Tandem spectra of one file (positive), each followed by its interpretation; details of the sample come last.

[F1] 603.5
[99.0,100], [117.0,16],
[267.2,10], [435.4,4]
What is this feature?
C36H76O4P+; most likely C36H75O4P as [M+H]+. No structure assigned. Likely class: Organic phosphoric acids and derivatives. This scan alone may not settle the call. (p = 0.91). Retention 9.0 min.
Candidates for C36H75O4P [M+H]+, with the chance of each: tridodecyl phosphate, CCCCCCCCCCCCOP(=O)(OCCCCCCCCCCCC)OCCCCCCCCCCCC 41%; tris(2-butyloctyl) phosphate, CCCCCCC(CCCC)COP(=O)(OCC(CCCC)CCCCCC)OCC(CCCC)CCCCCC 6%; tris(10-methylundecyl) phosphate, CC(C)CCCCCCCCCOP(=O)(OCCCCCCCCCC(C)C)OCCCCCCCCCC(C)C 5%; tris(2,6,8-trimethylnonyl) phosphate, CC(C)CC(C)CCCC(C)COP(=O)(OCC(C)CCCC(C)CC(C)C)OCC(C)CCCC(C)CC(C)C 5%; none of these 43%

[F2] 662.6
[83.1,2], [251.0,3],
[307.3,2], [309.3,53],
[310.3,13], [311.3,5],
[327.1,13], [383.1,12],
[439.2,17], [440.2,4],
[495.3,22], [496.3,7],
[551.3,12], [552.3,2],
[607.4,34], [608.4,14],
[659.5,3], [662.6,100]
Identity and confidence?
Ion formula probably C40H81NNaO4+. Another ion of the same compound would help confirm this. Retention 9.3 min.

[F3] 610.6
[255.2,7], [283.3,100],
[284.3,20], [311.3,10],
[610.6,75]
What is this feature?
Ion formula probably C38H76NO4+. Another ion of the same compound would help confirm this. (p = 0.86). Retention 8.5 min.

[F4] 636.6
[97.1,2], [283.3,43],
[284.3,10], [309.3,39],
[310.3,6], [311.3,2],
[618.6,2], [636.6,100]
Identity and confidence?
Ion formula probably C40H78NO4+. Retention 8.4 min.

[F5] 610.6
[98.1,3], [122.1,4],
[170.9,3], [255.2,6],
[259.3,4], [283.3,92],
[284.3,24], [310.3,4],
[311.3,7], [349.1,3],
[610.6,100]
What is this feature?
Ion formula probably C38H76NO4+. Another ion of the same compound would help confirm this. (p = 0.80). Retention 7.9 min.

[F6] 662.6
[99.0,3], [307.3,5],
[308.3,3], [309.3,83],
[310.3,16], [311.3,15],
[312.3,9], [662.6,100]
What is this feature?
Ion formula probably C42H80NO4+. Another ion of the same compound would help confirm this. (p = 0.57). Retention 9.7 min.

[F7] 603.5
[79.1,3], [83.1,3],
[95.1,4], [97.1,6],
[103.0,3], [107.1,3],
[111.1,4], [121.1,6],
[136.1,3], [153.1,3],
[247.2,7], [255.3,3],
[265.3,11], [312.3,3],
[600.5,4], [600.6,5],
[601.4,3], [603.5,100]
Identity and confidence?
Ion formula probably C39H71O4+. This scan alone may not settle the call. Retention 7.7 min.

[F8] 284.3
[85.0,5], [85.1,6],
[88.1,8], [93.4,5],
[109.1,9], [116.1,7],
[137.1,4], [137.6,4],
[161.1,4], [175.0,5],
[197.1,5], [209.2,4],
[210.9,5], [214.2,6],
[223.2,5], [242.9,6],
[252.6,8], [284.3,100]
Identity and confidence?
Ion formula probably C18H38NO+. This scan alone may not settle the call. Retention 6.7 min.

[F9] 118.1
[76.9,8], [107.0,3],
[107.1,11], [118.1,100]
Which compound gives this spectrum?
Ion formula probably C5H12NO2+. This scan alone may not settle the call. Retention 5.7 min.

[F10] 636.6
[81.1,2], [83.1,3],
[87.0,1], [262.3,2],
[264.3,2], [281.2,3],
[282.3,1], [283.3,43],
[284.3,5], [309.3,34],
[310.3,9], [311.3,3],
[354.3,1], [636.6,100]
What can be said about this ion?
Ion formula probably C40H78NO4+. Another ion of the same compound would help confirm this. (p = 0.50). Retention 9.3 min.

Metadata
Instrument: maXis
Method: RP C18 LC-MS/MS positive, maXis qTOF
Run type: blank
Title: AMG 500 antibiotics 09222016
